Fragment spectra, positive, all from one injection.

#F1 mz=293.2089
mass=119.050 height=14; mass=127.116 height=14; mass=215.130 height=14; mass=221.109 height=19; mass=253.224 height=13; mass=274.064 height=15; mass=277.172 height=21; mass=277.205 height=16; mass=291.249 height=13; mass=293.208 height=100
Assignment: Ion formula probably C18H29O3+. This scan alone may not settle the call. Some main peaks are unassigned, so the spectrum may be mixed. tR 356 s.

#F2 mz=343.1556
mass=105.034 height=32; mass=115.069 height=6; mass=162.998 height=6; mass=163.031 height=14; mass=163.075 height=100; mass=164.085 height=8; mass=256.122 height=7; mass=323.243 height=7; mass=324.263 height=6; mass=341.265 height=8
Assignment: [M+H]+ of C20H22O5; best candidate, uncertain: Di(propylene glycol) dibenzoate, CC(COCC(C)OC(=O)c1ccccc1)OC(=O)c1ccccc1. Confidence 0.63. tR 357 s.
Peaks: 163.075 C10H11O2+; 105.034 C7H5O+
Possible structures for C20H22O5 [M+H]+ (probability): Di(propylene glycol) dibenzoate, CC(COCC(C)OC(=O)c1ccccc1)OC(=O)c1ccccc1 (63%); 3-(3-benzoyloxypropoxy)propyl benzoate, O=C(OCCCOCCCOC(=O)c1ccccc1)c1ccccc1 (5%); 2-(2-benzoyloxypropoxy)propyl benzoate, CC(COC(=O)c1ccccc1)OCC(C)OC(=O)c1ccccc1 (4%); other (28%)

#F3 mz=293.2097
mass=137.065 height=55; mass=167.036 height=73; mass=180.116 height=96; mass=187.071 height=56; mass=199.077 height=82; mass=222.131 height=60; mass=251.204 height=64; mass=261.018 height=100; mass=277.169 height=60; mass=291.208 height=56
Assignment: Ion formula probably C18H29O3+. This scan alone may not settle the call. tR 357 s.

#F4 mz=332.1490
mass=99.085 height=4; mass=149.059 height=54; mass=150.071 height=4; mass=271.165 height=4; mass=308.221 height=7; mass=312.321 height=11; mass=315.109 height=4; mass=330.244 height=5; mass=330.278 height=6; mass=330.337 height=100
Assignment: The ion is C18H22NO5+. This scan alone may not settle the call. Some main peaks are unassigned, so the spectrum may be mixed. tR 358 s.

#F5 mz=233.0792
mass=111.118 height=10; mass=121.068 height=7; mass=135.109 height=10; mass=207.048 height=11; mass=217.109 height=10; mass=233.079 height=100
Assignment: Ion formula probably C11H14NaO4+. Another ion of the same compound would help confirm this. tR 359 s.

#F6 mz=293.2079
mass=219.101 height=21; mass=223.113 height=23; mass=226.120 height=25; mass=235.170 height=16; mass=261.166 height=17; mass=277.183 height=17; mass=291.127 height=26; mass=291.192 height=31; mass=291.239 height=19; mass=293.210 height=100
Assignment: Ion formula probably C16H30NaO3+. Another ion of the same compound would help confirm this. tR 360 s.

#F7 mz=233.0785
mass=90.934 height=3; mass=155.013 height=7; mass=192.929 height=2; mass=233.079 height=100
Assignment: The ion is C11H14NaO4+. Another ion of the same compound would help confirm this. tR 361 s.

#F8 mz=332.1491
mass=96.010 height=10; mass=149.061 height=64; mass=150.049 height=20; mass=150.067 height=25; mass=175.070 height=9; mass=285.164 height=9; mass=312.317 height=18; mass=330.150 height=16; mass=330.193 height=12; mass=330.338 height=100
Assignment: Ion formula probably C18H22NO5+. This scan alone may not settle the call. Some main peaks are unassigned, so the spectrum may be mixed. tR 363 s.

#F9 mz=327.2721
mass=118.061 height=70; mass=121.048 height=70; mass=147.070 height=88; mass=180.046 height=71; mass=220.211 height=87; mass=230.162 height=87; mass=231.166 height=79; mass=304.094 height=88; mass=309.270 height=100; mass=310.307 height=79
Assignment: Formula: undetermined. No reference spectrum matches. tR 367 s.

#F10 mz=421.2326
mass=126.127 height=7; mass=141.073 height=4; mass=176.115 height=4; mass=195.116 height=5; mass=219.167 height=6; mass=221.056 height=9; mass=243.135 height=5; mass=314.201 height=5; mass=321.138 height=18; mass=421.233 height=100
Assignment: Ion formula probably C18H39NaO7P+. tR 367 s.

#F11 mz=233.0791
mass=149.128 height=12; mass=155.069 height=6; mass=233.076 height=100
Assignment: Ion formula probably C11H14NaO4+. Another ion of the same compound would help confirm this. tR 369 s.

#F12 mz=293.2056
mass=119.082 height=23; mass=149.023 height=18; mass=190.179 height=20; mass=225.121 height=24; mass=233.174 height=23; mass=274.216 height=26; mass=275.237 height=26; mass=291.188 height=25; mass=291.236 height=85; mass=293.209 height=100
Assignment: Ion formula probably C16H30NaO3+. Another ion of the same compound would help confirm this. Some main peaks are unassigned, so the spectrum may be mixed. tR 370 s.

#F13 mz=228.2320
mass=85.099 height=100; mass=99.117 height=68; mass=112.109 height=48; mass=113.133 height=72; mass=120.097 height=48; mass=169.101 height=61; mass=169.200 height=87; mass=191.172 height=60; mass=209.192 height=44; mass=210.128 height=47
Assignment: Low-mass fragments fit 113.133 C8H17+, 99.117 C7H15+. Formula: undetermined. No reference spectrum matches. tR 371 s.

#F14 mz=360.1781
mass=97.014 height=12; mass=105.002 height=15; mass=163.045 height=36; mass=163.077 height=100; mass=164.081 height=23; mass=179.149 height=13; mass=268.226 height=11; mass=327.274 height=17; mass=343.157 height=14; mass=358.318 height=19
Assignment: The ion is C20H26NO5+. This scan alone may not settle the call. tR 372 s.

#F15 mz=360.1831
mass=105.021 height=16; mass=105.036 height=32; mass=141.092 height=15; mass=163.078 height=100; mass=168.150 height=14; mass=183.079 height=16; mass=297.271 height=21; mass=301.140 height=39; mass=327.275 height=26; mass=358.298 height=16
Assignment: The ion is C20H26NO5+. This scan alone may not settle the call. Some main peaks are unassigned, so the spectrum may be mixed. tR 376 s.

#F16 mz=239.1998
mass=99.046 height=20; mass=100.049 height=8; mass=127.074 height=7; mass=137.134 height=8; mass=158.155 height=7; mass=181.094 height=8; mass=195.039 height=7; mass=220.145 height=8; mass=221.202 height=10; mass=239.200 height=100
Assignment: Low-mass fragments fit 137.134 C10H17+, 99.046 C5H7O2+. Formula: undetermined. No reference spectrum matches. tR 377 s.

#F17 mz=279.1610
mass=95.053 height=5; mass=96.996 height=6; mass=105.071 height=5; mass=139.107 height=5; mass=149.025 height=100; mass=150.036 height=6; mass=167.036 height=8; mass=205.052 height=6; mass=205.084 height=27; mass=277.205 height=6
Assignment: Ion formula probably C16H23O4+. Likely class: Benzene and substituted derivatives. This scan alone may not settle the call. Confidence 0.70. tR 378 s.
Peaks: 205.084 C12H13O3+ (loss of C4H10O); 149.025 C8H5O3+; 105.071 C8H9+
Possible structures for C16H22O4 [M+H]+ (probability): Dibutyl phthalate, CCCCOC(=O)c1ccccc1C(=O)OCCCC (28%); other (72%)

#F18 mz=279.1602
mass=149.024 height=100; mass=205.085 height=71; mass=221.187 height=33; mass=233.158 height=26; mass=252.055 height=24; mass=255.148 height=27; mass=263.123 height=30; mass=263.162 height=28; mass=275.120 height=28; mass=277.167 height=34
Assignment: C16H23O4+; most likely C16H22O4 as [M+H]+. No structure assigned. tR 380 s.

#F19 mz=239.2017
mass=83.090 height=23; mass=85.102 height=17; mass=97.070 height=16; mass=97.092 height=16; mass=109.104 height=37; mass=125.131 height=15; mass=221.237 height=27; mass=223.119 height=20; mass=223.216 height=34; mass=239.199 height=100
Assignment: Low-mass fragments fit 125.131 C9H17+, 85.102 C6H13+. Formula: undetermined. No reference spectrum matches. tR 380 s.

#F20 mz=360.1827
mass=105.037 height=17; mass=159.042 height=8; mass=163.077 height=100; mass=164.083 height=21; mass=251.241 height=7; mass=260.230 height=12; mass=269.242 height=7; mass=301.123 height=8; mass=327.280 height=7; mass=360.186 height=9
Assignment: [M+NH4]+ of C20H22O5; probably Di(propylene glycol) dibenzoate, CC(COCC(C)OC(=O)c1ccccc1)OC(=O)c1ccccc1 or a near isomer. Likely class: Benzene and substituted derivatives. This scan alone may not settle the call. Confidence 0.78. tR 384 s.
Peaks: 163.077 C10H11O2+
Possible structures for C20H22O5 [M+NH4]+ (probability): Di(propylene glycol) dibenzoate, CC(COCC(C)OC(=O)c1ccccc1)OC(=O)c1ccccc1 (46%); 2-(2-benzoyloxypropoxy)propyl benzoate, CC(COC(=O)c1ccccc1)OCC(C)OC(=O)c1ccccc1 (19%); 2-(1-benzoyloxypropan-2-yloxy)propyl benzoate, CC(COC(=O)c1ccccc1)OC(C)COC(=O)c1ccccc1 (9%); 3-(3-benzoyloxypropoxy)propyl benzoate, O=C(OCCCOCCCOC(=O)c1ccccc1)c1ccccc1 (8%); other (18%)

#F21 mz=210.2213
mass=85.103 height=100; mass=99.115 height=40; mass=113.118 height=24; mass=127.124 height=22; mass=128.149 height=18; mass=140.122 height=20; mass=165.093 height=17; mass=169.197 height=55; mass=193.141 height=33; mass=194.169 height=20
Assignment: Ion formula probably C14H28N+. tR 388 s.

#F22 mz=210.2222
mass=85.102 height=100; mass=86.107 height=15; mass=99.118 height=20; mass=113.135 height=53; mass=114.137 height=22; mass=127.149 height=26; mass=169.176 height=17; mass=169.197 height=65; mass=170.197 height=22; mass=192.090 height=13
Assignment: Ion formula probably C14H28N+. This scan alone may not settle the call. Some main peaks are unassigned, so the spectrum may be mixed. tR 389 s.

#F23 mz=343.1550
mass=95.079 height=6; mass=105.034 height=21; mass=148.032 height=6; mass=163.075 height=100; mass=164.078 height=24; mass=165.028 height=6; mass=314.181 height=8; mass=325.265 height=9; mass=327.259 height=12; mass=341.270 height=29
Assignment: [M+H]+ of C20H22O5; best candidate, uncertain: Di(propylene glycol) dibenzoate, CC(COCC(C)OC(=O)c1ccccc1)OC(=O)c1ccccc1. Confidence 0.60. tR 391 s.
Peaks: 163.075 C10H11O2+; 105.034 C7H5O+
Possible structures for C20H22O5 [M+H]+ (probability): Di(propylene glycol) dibenzoate, CC(COCC(C)OC(=O)c1ccccc1)OC(=O)c1ccccc1 (60%); 2-(2-benzoyloxypropoxy)propyl benzoate, CC(COC(=O)c1ccccc1)OCC(C)OC(=O)c1ccccc1 (9%); 3-(3-benzoyloxypropoxy)propyl benzoate, O=C(OCCCOCCCOC(=O)c1ccccc1)c1ccccc1 (5%); other (26%)

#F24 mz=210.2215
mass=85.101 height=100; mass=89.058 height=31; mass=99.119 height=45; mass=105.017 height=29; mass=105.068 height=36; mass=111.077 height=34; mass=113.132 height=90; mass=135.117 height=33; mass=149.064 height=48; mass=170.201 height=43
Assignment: Ion formula probably C14H28N+. Some main peaks are unassigned, so the spectrum may be mixed. tR 392 s.

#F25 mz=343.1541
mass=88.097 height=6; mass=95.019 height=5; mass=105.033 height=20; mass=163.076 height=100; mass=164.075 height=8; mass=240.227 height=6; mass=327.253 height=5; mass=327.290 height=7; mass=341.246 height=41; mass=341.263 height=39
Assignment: [M+H]+ of C20H22O5; best candidate, uncertain: Di(propylene glycol) dibenzoate, CC(COCC(C)OC(=O)c1ccccc1)OC(=O)c1ccccc1. Confidence 0.63. tR 394 s.
Peaks: 163.076 C10H11O2+; 105.033 C7H5O+
Possible structures for C20H22O5 [M+H]+ (probability): Di(propylene glycol) dibenzoate, CC(COCC(C)OC(=O)c1ccccc1)OC(=O)c1ccccc1 (63%); 2-(2-benzoyloxypropoxy)propyl benzoate, CC(COC(=O)c1ccccc1)OCC(C)OC(=O)c1ccccc1 (8%); 3-(3-benzoyloxypropoxy)propyl benzoate, O=C(OCCCOCCCOC(=O)c1ccccc1)c1ccccc1 (5%); other (24%)

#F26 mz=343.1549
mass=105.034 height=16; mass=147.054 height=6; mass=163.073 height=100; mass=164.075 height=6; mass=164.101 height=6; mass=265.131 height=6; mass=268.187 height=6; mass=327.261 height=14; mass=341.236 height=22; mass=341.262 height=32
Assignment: Ion formula probably C20H23O5+. Some main peaks are unassigned, so the spectrum may be mixed. tR 395 s.

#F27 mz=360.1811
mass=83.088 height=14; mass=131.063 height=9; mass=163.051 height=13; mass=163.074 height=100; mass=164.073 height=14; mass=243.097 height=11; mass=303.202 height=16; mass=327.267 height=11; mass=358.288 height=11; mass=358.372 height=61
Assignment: The ion is C20H26NO5+. This scan alone may not settle the call. Some main peaks are unassigned, so the spectrum may be mixed. tR 396 s.

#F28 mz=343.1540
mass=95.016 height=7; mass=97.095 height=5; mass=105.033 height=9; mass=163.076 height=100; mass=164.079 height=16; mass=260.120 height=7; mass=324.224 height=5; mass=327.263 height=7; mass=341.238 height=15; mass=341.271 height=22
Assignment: Likely Di(propylene glycol) dibenzoate, CC(COCC(C)OC(=O)c1ccccc1)OC(=O)c1ccccc1 (C20H22O5, [M+H]+). Confidence 0.83. tR 397 s.
Peaks: 163.076 C10H11O2+ (piece *CC(C)OC(=O)c1ccccc1); 105.033 C7H5O+ benzoyl
Possible structures for C20H22O5 [M+H]+ (probability): Di(propylene glycol) dibenzoate, CC(COCC(C)OC(=O)c1ccccc1)OC(=O)c1ccccc1 (83%); 2-(2-benzoyloxypropoxy)propyl benzoate, CC(COC(=O)c1ccccc1)OCC(C)OC(=O)c1ccccc1 (4%); other (13%)

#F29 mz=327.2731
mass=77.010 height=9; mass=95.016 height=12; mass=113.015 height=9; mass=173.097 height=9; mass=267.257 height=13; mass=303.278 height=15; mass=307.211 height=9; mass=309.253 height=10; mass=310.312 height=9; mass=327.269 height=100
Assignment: Formula: undetermined. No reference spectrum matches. tR 399 s.

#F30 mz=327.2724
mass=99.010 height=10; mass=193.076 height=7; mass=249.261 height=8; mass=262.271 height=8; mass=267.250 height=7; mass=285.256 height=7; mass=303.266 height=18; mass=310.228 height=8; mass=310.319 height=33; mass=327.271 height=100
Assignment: Neutral losses: C2H4O2 to 267.250. Formula: undetermined. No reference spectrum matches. tR 401 s.

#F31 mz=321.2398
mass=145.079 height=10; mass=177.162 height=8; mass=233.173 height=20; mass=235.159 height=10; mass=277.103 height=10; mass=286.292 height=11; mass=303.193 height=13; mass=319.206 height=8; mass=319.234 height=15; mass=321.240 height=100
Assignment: Ion formula probably C18H34NaO3+. Another ion of the same compound would help confirm this. tR 403 s.

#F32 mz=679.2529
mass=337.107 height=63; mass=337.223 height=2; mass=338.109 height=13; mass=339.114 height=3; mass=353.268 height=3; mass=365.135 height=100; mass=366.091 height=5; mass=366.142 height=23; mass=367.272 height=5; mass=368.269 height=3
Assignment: Formula candidates: C33H43O15+ (93% of fragment height). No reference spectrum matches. tR 405 s.

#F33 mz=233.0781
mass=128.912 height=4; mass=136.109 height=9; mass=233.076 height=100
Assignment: Ion formula probably C11H14NaO4+. Another ion of the same compound would help confirm this. tR 406 s.

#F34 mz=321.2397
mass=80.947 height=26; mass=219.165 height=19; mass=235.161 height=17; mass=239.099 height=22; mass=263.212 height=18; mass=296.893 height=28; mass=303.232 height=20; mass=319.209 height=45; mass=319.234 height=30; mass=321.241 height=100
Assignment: Ion formula probably C18H34NaO3+. Another ion of the same compound would help confirm this. Some main peaks are unassigned, so the spectrum may be mixed. tR 407 s.

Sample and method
Mass spectrometer: maXis
This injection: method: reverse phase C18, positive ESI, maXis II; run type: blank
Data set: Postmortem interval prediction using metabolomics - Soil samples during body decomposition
